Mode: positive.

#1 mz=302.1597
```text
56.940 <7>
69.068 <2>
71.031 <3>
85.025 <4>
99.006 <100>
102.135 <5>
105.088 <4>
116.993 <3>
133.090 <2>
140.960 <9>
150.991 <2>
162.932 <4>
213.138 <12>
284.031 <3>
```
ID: Composition C14H24NO6+; not identified further. A better scan would help confirm this. Some main peaks are unassigned, so the spectrum may be mixed. RT = 52.3 min

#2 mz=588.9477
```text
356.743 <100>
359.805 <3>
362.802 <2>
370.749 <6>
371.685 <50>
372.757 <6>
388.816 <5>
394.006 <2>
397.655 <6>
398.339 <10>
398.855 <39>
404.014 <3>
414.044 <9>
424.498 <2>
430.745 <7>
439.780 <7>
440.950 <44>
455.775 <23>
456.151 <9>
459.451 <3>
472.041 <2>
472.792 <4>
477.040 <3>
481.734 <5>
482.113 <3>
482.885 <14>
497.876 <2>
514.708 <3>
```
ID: Reads as inorganic or metal-containing ion. RT = 52.3 min

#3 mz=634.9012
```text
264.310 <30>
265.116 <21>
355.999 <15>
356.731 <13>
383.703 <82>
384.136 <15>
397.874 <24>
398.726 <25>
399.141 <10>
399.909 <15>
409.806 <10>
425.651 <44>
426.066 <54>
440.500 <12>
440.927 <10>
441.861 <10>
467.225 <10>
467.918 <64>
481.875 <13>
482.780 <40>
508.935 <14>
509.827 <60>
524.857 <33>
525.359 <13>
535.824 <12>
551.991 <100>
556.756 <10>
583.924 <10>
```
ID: Reads as inorganic or metal-containing ion. RT = 52.3 min

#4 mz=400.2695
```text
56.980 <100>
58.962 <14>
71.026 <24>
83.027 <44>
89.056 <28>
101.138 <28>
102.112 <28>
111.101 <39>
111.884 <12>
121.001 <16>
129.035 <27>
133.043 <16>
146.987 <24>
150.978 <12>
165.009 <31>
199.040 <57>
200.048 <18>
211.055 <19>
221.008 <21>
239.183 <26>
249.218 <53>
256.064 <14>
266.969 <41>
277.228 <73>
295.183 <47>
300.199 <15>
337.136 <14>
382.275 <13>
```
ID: Ion formula probably C21H38NO6+. Some main peaks are unassigned, so the spectrum may be mixed. RT = 52.3 min

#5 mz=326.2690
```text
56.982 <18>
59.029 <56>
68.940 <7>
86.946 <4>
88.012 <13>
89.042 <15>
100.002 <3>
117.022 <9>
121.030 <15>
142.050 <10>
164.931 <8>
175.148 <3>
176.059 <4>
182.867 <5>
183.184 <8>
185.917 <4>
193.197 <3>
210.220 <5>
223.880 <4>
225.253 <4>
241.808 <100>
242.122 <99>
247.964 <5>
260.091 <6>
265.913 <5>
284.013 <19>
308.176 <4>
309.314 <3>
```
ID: Ion formula probably C19H36NO3+. Some main peaks are unassigned, so the spectrum may be mixed. RT = 52.3 min

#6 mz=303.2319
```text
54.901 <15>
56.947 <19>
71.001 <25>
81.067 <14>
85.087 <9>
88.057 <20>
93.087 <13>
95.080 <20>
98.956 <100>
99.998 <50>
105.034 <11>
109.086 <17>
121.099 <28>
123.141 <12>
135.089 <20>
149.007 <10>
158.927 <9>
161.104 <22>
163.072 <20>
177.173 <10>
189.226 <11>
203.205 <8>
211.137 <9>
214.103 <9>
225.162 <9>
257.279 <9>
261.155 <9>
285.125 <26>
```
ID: Ion formula probably C20H31O2+. Some main peaks are unassigned, so the spectrum may be mixed. RT = 52.3 min

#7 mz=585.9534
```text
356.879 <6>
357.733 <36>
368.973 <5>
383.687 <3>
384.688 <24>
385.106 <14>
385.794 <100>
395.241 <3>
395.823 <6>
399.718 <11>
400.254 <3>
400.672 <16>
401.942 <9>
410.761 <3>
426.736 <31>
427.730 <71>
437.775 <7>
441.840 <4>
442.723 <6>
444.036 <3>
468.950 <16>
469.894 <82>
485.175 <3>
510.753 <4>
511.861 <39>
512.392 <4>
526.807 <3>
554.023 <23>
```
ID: Reads as inorganic or metal-containing ion. RT = 52.3 min

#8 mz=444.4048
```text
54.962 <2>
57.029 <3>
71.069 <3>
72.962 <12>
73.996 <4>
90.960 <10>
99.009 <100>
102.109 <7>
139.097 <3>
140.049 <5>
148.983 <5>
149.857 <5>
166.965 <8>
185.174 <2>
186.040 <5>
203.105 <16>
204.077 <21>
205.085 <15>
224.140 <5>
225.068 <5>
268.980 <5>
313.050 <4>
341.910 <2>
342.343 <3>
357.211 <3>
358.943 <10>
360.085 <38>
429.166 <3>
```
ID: Ion formula probably C26H54NO4+. RT = 52.3 min

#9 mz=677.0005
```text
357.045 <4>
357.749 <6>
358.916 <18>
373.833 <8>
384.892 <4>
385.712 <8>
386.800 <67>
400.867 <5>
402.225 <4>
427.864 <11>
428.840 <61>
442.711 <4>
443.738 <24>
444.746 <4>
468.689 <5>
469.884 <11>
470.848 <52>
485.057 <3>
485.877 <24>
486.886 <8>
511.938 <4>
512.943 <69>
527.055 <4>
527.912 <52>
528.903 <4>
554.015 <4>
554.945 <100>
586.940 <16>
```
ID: Reads as inorganic or metal-containing ion. RT = 52.3 min

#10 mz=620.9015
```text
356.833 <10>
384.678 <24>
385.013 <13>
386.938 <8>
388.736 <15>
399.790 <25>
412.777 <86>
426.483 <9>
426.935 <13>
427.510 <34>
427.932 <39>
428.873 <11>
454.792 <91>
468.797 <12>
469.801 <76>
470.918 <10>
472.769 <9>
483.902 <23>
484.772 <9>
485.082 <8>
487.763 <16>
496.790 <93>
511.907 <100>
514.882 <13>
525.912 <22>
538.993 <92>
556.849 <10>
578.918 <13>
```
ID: Reads as inorganic or metal-containing ion. RT = 52.3 min

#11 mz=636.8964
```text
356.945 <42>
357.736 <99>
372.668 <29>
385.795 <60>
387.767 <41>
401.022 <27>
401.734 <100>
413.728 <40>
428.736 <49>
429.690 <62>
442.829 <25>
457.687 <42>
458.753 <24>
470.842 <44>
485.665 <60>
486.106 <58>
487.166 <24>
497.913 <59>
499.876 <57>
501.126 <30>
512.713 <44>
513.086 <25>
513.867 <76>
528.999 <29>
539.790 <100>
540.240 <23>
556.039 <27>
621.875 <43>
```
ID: Reads as inorganic or metal-containing ion. RT = 52.3 min

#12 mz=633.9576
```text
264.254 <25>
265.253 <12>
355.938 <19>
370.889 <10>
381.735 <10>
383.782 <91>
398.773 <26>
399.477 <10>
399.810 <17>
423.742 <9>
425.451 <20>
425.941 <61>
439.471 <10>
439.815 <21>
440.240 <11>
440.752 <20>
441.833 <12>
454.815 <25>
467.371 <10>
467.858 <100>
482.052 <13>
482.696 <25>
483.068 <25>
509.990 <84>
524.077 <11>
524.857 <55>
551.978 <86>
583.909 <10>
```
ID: Reads as inorganic or metal-containing ion. RT = 52.3 min

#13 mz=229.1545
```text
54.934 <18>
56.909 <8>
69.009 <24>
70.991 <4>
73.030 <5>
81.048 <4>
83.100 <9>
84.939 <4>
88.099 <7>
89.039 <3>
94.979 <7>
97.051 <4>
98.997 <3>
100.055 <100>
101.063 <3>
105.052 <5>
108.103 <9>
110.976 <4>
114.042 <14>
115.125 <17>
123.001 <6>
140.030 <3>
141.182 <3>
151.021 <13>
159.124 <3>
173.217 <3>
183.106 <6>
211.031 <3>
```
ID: Ion formula probably C11H21N2O3+. A better scan would help confirm this. Some main peaks are unassigned, so the spectrum may be mixed. RT = 52.3 min

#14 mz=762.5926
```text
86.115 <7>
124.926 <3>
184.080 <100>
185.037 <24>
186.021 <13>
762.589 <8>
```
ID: Ion formula probably C42H83NO8P+. What was isolated is the M+2 isotope of that ion. RT = 52.3 min

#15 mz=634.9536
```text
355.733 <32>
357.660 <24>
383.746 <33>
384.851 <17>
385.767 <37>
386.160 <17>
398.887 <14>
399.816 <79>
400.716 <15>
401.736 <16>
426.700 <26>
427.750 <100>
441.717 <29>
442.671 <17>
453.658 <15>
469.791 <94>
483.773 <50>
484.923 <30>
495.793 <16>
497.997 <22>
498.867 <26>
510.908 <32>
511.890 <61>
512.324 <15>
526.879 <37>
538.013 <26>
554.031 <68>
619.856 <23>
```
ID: Reads as inorganic or metal-containing ion. RT = 52.3 min

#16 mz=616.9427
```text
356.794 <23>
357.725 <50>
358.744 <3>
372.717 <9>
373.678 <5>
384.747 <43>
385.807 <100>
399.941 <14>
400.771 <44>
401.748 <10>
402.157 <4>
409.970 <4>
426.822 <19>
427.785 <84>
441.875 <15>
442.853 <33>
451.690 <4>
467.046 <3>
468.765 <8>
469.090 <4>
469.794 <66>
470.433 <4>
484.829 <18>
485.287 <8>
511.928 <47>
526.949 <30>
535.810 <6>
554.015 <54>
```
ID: Reads as inorganic or metal-containing ion. RT = 52.3 min

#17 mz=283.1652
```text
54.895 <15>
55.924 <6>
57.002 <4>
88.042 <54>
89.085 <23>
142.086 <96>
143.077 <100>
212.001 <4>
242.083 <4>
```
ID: Ion formula probably C14H23N2O4+. A better scan would help confirm this. Some main peaks are unassigned, so the spectrum may be mixed. RT = 52.3 min

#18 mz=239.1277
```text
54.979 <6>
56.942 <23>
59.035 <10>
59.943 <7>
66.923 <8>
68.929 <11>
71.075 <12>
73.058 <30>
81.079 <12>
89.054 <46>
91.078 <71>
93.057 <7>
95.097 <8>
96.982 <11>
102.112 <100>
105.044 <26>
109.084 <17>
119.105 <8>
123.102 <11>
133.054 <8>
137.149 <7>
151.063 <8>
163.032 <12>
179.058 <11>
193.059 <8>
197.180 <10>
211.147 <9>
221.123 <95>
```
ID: Unassigned. RT = 52.3 min

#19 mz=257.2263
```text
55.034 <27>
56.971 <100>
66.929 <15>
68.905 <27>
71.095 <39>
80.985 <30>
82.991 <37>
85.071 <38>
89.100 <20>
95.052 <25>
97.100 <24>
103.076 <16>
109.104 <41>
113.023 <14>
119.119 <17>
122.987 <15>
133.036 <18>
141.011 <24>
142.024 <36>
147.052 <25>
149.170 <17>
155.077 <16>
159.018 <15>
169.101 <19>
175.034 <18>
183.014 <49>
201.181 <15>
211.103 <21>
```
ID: No annotation. RT = 52.3 min

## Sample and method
Sample origin: Homo sapiens
Instrument: Orbitrap Eclipse
Method: MS/MS in quadrupole linear ion trap
Material: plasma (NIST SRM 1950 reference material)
Data set: Maximizing MS/MS Acquisition for Lipidomics Using Capillary Separation and Orbitrap Tribrid Mass Spectrometer
